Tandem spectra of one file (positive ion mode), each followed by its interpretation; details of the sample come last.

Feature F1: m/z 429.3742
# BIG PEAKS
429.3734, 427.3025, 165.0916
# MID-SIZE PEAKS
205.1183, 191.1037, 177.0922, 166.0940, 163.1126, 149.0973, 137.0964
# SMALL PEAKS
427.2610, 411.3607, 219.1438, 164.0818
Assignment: Composition C29H49O2+; not identified further. This scan alone may not settle the call. Observed at 9.7 min.

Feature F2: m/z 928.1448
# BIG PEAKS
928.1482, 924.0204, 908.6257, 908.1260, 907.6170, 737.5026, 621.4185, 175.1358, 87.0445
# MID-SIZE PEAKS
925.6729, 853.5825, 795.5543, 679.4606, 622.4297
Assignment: By mass alone: 87.0445 C4H7O2+. Formula: undetermined. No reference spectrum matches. Observed at 9.7 min.

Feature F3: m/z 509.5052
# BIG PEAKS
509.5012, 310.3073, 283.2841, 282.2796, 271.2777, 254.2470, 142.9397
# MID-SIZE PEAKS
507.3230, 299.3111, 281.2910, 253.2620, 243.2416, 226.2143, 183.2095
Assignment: Best ion formula, uncertain: C32H65N2O2+. Observed at 9.7 min.

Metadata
Sample origin: Homo sapiens
MS platform: maXis
Study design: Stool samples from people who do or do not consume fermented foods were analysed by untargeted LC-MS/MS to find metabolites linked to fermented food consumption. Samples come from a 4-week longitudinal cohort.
Material: feces
Study: Danone fermentation study
Accession: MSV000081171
